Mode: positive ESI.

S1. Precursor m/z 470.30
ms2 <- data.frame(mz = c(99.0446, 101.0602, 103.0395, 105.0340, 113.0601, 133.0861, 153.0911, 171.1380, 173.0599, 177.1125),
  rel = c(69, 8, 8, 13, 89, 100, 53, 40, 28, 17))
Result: By mass alone: 113.0601 C6H9O2+, 103.0395 C4H7O3+, 101.0602 C5H9O2+, 99.0446 C5H7O2+. No formula scored well. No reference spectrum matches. tR 330 s.

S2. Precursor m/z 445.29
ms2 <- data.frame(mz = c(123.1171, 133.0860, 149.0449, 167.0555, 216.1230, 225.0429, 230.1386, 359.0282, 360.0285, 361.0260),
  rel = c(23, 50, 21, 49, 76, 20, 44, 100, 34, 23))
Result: Reads as siloxane background ion. tR 331 s.

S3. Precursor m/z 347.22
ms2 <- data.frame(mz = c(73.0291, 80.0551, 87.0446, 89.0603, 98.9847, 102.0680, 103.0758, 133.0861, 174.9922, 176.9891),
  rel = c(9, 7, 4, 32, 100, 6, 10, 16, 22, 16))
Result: By mass alone: 103.0758 C5H11O2+, 89.0603 C4H9O2+, 73.0291 C3H5O2+. Possible markers: 89.0603 (polyethylene glycol unit). No formula scored well. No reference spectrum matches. tR 331 s.

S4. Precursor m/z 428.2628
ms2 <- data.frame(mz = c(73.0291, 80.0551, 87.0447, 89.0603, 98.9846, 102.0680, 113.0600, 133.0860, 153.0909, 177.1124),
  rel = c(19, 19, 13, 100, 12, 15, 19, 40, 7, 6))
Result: By mass alone: 113.0600 C6H9O2+, 89.0603 C4H9O2+, 87.0447 C4H7O2+, 73.0291 C3H5O2+. Possible markers: 89.0603 (polyethylene glycol unit). No formula scored well. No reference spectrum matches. tR 331 s.

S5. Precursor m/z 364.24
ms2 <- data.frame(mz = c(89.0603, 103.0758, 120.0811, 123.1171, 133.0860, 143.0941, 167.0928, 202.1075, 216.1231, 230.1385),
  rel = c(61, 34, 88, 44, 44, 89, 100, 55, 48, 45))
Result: By mass alone: 123.1171 C9H15+, 120.0811 C8H10N+, 103.0758 C5H11O2+, 89.0603 C4H9O2+. Possible markers: 120.0811 (phenylalanine immonium), 89.0603 (polyethylene glycol unit). No formula scored well. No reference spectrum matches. tR 331 s.

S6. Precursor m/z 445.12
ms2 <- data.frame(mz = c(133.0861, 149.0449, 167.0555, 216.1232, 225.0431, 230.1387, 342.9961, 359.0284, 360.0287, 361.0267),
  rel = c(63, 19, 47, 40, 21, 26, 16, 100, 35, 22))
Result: Reads as siloxane background ion. tR 332 s.

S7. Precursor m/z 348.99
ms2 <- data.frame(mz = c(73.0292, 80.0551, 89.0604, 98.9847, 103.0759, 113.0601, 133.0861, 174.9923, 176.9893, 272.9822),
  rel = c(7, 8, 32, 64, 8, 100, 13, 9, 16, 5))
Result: By mass alone: 113.0601 C6H9O2+, 103.0759 C5H11O2+, 89.0604 C4H9O2+, 73.0292 C3H5O2+. Possible markers: 89.0604 (polyethylene glycol unit). No formula scored well. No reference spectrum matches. tR 332 s.

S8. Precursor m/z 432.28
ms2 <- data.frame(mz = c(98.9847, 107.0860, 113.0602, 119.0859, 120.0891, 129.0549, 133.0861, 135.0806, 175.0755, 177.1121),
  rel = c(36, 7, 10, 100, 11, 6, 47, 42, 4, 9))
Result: By mass alone: 129.0549 C6H9O3+, 119.0859 C9H11+, 113.0602 C6H9O2+, 107.0860 C8H11+. No formula scored well. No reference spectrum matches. tR 333 s.

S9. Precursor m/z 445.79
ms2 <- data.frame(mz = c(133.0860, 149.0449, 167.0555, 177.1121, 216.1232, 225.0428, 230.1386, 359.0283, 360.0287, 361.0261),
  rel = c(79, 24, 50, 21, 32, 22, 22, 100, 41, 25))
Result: No formula scored well. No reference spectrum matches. tR 333 s.

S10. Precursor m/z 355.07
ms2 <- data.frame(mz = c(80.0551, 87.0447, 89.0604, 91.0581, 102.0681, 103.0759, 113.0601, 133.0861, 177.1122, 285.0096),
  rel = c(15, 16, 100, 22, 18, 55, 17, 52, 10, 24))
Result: By mass alone: 113.0601 C6H9O2+, 103.0759 C5H11O2+, 89.0604 C4H9O2+, 87.0447 C4H7O2+. Possible markers: 89.0604 (polyethylene glycol unit). No formula scored well. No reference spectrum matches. tR 334 s.

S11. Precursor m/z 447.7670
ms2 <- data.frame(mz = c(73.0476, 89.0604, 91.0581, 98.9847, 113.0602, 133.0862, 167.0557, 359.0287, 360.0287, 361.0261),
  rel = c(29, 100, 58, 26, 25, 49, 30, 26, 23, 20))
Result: By mass alone: 113.0602 C6H9O2+, 89.0604 C4H9O2+. Possible markers: 89.0604 (polyethylene glycol unit). No formula scored well. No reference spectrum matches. tR 334 s.

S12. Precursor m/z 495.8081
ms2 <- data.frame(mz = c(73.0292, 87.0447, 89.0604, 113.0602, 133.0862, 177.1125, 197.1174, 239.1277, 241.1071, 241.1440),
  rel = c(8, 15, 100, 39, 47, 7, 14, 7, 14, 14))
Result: By mass alone: 113.0602 C6H9O2+, 89.0604 C4H9O2+, 87.0447 C4H7O2+, 73.0292 C3H5O2+. Possible markers: 89.0604 (polyethylene glycol unit). No formula scored well. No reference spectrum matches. tR 334 s.

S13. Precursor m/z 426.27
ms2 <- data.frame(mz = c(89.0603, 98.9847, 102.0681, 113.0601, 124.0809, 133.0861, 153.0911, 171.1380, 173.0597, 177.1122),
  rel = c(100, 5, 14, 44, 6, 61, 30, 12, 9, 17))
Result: By mass alone: 113.0601 C6H9O2+, 89.0603 C4H9O2+. Possible markers: 89.0603 (polyethylene glycol unit). No formula scored well. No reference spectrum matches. tR 334 s.

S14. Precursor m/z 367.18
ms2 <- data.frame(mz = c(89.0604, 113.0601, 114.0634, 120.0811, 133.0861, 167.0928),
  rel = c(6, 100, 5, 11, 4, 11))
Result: By mass alone: 120.0811 C8H10N+, 113.0601 C6H9O2+, 89.0604 C4H9O2+. No formula scored well. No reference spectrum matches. tR 334 s.

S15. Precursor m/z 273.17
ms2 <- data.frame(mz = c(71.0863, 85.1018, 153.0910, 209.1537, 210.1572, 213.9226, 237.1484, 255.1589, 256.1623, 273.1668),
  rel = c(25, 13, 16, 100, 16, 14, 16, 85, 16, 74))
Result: By mass alone: 85.1018 C6H13+, 71.0863 C5H11+. No formula scored well. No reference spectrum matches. tR 334 s.

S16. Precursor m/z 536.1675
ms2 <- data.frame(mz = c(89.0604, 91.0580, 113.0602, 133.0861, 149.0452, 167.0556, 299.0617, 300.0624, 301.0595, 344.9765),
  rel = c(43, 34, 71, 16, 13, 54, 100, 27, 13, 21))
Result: By mass alone: 149.0452 C5H9O5+, 113.0602 C6H9O2+, 89.0604 C4H9O2+. Possible markers: 89.0604 (polyethylene glycol unit). No formula scored well. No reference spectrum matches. tR 335 s.

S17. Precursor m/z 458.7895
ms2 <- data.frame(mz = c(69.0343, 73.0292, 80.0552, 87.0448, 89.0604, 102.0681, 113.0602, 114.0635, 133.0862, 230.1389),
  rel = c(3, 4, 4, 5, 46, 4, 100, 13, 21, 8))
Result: By mass alone: 113.0602 C6H9O2+, 89.0604 C4H9O2+, 87.0448 C4H7O2+. Possible markers: 89.0604 (polyethylene glycol unit). No formula scored well. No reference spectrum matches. tR 335 s.

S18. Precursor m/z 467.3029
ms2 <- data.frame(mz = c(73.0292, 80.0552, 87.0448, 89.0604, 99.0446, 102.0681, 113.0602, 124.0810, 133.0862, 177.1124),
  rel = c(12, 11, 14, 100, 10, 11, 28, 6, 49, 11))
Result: By mass alone: 113.0602 C6H9O2+, 99.0446 C5H7O2+, 89.0604 C4H9O2+, 87.0448 C4H7O2+, 73.0292 C3H5O2+. Possible markers: 89.0604 (polyethylene glycol unit). No formula scored well. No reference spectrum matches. tR 336 s.

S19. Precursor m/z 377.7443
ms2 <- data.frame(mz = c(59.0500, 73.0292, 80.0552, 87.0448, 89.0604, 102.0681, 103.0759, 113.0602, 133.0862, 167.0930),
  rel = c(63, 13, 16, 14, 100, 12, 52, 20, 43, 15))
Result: By mass alone: 113.0602 C6H9O2+, 103.0759 C5H11O2+, 89.0604 C4H9O2+, 87.0448 C4H7O2+, 73.0292 C3H5O2+. Possible markers: 89.0604 (polyethylene glycol unit). No formula scored well. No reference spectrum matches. tR 336 s.

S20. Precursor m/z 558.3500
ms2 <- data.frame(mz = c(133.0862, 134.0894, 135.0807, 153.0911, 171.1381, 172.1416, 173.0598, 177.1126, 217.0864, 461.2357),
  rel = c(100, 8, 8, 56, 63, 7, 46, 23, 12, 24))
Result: By mass alone: 135.0807 C9H11O+. No formula scored well. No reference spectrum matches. tR 336 s.

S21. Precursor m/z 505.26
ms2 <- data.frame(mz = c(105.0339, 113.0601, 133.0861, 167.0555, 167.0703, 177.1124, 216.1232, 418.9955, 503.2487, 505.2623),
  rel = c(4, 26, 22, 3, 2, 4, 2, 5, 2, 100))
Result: By mass alone: 113.0601 C6H9O2+. No formula scored well. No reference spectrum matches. tR 336 s.

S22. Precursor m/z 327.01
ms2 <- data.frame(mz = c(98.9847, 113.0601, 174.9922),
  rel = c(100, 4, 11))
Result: No formula scored well. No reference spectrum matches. tR 337 s.

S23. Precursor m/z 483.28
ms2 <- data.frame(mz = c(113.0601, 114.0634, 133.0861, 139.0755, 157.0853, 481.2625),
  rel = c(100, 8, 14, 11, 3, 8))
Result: By mass alone: 113.0601 C6H9O2+. No formula scored well. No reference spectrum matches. tR 337 s.

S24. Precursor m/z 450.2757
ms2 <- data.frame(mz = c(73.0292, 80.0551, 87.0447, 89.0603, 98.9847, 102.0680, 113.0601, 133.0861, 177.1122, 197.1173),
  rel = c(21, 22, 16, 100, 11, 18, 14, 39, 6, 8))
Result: By mass alone: 113.0601 C6H9O2+, 89.0603 C4H9O2+, 87.0447 C4H7O2+, 73.0292 C3H5O2+. Possible markers: 89.0603 (polyethylene glycol unit). No formula scored well. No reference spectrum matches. tR 337 s.

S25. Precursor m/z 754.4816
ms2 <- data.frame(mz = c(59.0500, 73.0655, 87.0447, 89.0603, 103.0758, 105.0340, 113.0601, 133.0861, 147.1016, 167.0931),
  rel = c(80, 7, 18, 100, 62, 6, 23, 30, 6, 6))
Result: By mass alone: 113.0601 C6H9O2+, 103.0758 C5H11O2+, 89.0603 C4H9O2+, 87.0447 C4H7O2+, 73.0655 C4H9O+, 59.0500 C3H7O+. Possible markers: 89.0603 (polyethylene glycol unit). No formula scored well. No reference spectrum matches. tR 337 s.

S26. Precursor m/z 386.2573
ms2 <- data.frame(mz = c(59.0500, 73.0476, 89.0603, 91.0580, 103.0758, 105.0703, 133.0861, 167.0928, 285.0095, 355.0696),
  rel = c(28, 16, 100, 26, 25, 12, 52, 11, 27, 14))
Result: By mass alone: 105.0703 C8H9+, 103.0758 C5H11O2+, 89.0603 C4H9O2+, 59.0500 C3H7O+. Possible markers: 89.0603 (polyethylene glycol unit). No formula scored well. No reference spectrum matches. tR 338 s.

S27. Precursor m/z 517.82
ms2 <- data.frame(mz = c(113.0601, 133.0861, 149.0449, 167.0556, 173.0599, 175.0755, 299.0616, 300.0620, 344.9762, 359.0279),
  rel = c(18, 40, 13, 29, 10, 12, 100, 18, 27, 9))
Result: By mass alone: 113.0601 C6H9O2+. No formula scored well. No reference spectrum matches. tR 338 s.

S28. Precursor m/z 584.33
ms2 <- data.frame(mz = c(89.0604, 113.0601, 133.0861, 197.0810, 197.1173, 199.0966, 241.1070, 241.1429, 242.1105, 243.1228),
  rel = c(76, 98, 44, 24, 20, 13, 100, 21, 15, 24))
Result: By mass alone: 113.0601 C6H9O2+, 89.0604 C4H9O2+. Possible markers: 89.0604 (polyethylene glycol unit). No formula scored well. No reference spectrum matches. tR 338 s.

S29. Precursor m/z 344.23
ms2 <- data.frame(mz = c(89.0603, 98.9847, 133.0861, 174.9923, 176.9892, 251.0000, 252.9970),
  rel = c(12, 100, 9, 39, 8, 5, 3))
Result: By mass alone: 89.0603 C4H9O2+. No formula scored well. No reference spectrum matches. tR 339 s.

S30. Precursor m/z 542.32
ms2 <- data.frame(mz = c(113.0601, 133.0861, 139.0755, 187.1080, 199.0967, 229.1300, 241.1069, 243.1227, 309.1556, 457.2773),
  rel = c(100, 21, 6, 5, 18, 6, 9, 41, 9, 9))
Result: By mass alone: 113.0601 C6H9O2+. No formula scored well. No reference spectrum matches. tR 340 s.

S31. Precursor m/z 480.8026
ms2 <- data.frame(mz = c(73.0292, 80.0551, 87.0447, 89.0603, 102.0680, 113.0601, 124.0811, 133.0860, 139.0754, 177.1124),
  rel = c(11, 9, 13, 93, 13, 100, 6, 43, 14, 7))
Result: By mass alone: 113.0601 C6H9O2+, 89.0603 C4H9O2+, 87.0447 C4H7O2+, 73.0292 C3H5O2+. Possible markers: 89.0603 (polyethylene glycol unit). No formula scored well. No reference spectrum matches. tR 341 s.

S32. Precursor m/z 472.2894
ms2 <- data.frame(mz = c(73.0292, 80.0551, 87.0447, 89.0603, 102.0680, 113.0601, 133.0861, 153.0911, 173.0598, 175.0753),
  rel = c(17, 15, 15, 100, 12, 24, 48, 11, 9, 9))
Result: By mass alone: 113.0601 C6H9O2+, 89.0603 C4H9O2+, 87.0447 C4H7O2+, 73.0292 C3H5O2+. Possible markers: 89.0603 (polyethylene glycol unit). No formula scored well. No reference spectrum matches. tR 341 s.

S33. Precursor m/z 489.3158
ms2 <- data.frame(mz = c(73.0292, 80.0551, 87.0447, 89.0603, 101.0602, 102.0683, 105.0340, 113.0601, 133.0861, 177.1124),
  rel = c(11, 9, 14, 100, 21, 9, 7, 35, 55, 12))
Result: By mass alone: 113.0601 C6H9O2+, 101.0602 C5H9O2+, 89.0603 C4H9O2+, 87.0447 C4H7O2+, 73.0292 C3H5O2+. Possible markers: 89.0603 (polyethylene glycol unit). No formula scored well. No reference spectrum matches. tR 341 s.

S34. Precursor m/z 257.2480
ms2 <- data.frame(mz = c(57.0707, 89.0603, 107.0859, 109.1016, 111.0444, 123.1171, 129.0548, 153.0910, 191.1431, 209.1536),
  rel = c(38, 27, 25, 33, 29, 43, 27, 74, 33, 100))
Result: By mass alone: 89.0603 C4H9O2+. Possible markers: 89.0603 (polyethylene glycol unit). No formula scored well. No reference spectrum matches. tR 342 s.

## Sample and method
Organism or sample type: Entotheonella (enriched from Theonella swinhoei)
Instrument: Q Exactive
Preparation in this study: Whole sponge extracts and extracts of Entotheonella-enriched cell fractions from differential centrifugation; UPLC-MS/MS or nanoLC-MS/MS on a Q Exactive.
Data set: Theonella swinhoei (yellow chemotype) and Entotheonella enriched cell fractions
